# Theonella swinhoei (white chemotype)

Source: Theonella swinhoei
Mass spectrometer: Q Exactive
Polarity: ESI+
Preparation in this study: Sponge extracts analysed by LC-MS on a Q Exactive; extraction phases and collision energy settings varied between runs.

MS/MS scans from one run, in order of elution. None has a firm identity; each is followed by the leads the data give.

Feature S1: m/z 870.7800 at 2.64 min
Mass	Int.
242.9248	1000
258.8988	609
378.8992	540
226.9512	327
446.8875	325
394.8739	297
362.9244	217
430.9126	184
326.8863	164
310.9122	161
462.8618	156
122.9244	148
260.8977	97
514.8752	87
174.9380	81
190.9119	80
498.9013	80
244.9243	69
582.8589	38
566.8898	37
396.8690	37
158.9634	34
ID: Reads as salt cluster ion (C12O12F18Na5K2+). (p = 0.83)

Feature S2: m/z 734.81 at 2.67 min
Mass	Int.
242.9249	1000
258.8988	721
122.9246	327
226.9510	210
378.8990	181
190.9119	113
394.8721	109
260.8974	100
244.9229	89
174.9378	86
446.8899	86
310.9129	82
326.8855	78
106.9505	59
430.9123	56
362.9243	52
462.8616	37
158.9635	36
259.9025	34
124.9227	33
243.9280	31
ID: Reads as salt cluster ion (C10O10F15Na4K2+). (p = 0.88)

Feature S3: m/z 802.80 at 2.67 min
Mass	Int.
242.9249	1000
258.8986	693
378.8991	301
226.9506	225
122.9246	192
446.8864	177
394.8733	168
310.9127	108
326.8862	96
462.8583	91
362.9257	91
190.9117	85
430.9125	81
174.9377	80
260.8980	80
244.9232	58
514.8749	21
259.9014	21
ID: Reads as salt cluster ion (C11H7O18F6Na8K2+). (p = 0.93)

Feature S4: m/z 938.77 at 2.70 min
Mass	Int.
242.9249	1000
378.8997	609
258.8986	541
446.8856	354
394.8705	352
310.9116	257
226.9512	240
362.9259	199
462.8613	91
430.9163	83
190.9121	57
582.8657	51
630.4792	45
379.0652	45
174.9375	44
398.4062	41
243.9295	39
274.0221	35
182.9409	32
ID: Reads as salt cluster ion (C13H13O26Na12K2+). (p = 0.73)

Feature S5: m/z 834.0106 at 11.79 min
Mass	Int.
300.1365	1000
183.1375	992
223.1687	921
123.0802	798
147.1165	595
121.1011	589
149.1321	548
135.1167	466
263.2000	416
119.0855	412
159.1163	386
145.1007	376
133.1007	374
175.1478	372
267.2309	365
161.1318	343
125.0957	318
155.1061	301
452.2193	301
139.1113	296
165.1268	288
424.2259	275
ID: Fragments with one fitting formula: 119.0855 C9H11+. No formula scored well. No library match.

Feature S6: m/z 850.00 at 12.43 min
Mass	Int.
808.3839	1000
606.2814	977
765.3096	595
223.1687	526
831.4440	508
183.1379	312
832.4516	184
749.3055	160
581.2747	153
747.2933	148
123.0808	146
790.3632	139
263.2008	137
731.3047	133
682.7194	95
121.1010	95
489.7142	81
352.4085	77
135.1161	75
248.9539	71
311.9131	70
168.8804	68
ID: No formula scored well. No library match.

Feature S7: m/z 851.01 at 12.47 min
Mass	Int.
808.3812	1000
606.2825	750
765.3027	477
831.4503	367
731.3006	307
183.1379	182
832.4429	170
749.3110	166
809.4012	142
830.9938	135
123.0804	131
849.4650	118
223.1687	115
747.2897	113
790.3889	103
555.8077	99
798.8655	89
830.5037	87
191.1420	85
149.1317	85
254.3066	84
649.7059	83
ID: No formula scored well. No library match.

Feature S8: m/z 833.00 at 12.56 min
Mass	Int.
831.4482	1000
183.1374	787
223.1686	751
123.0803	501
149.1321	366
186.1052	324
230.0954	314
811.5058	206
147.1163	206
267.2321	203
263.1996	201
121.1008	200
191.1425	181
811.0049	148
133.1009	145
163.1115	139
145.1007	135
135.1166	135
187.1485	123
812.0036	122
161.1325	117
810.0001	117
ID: No formula scored well. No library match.

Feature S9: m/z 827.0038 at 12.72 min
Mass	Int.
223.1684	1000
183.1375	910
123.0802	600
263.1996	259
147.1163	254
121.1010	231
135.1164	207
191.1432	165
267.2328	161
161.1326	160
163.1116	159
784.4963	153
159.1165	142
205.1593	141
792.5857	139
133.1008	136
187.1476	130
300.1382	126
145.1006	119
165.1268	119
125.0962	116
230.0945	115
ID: No formula scored well. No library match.

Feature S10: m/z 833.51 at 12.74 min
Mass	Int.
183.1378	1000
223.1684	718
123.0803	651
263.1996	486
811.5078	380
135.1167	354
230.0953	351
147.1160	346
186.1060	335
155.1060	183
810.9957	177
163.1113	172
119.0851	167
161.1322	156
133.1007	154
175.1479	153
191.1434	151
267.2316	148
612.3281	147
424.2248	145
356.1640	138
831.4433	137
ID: No formula scored well. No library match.

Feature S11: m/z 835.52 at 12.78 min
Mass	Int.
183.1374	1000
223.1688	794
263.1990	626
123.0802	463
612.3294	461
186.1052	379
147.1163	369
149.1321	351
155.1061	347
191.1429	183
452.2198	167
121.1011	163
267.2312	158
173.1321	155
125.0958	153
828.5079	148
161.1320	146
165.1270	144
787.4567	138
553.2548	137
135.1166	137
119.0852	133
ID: No formula scored well. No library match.

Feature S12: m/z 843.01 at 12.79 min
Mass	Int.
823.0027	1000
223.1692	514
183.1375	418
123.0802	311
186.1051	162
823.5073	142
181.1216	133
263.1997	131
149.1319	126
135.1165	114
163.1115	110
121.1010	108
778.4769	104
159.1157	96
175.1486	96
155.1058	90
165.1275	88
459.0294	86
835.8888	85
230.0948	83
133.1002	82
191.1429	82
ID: No formula scored well. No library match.

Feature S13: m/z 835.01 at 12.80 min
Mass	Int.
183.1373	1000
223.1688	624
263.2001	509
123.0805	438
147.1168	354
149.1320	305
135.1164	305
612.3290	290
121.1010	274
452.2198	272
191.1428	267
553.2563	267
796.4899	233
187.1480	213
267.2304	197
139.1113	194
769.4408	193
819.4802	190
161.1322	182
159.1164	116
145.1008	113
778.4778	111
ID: No formula scored well. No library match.

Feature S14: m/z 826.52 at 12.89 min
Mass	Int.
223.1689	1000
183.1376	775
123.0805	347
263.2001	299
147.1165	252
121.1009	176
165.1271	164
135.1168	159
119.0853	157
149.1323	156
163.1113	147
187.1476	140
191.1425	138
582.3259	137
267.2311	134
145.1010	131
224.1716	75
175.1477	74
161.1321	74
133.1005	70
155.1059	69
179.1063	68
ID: Fragments with one fitting formula: 119.0853 C9H11+. No formula scored well. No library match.

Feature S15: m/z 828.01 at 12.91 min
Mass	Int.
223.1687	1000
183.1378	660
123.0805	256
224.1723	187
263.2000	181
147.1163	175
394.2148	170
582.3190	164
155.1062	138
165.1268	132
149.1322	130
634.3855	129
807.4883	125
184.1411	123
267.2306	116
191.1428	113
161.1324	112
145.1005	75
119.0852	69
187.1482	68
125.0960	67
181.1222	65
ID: No formula scored well. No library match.

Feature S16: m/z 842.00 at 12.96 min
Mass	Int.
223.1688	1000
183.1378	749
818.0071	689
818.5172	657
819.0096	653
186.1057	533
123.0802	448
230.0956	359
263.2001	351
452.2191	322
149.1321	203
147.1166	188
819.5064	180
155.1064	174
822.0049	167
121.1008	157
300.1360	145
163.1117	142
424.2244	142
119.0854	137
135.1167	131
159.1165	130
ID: Fragments with one fitting formula: 119.0854 C9H11+. No formula scored well. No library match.

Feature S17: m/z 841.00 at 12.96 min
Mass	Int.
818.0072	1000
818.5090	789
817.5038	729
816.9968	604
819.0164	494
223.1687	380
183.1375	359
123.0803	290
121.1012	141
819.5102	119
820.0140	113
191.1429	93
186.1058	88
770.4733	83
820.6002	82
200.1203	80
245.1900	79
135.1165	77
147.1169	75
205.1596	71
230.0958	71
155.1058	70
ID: No formula scored well. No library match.

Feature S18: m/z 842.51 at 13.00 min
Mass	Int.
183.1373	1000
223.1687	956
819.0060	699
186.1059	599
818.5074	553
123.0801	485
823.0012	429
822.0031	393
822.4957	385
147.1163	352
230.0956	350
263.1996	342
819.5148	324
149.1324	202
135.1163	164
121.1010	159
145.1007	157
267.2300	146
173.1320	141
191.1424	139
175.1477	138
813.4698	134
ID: No formula scored well. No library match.

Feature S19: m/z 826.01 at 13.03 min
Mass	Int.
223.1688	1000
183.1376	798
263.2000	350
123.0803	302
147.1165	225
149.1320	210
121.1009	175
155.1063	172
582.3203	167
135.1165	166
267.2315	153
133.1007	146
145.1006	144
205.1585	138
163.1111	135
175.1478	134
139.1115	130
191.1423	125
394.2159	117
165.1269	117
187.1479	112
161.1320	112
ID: No formula scored well. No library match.

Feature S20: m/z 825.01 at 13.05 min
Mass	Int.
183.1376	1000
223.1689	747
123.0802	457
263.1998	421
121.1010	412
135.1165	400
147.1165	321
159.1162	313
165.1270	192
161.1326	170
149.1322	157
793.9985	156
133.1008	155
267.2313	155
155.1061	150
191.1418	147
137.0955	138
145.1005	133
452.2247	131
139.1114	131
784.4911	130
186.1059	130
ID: No formula scored well. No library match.

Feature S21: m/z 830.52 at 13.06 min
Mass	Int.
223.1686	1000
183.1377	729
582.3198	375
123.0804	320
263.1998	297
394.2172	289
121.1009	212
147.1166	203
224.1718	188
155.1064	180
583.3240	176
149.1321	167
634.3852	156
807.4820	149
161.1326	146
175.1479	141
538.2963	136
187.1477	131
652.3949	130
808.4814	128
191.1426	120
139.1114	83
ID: No formula scored well. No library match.

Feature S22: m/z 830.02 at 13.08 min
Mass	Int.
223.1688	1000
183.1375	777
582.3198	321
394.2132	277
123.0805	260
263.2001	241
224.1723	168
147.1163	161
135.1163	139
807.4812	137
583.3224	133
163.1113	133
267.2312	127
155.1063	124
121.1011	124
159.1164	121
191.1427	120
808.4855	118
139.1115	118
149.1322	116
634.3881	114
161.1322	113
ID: No formula scored well. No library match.
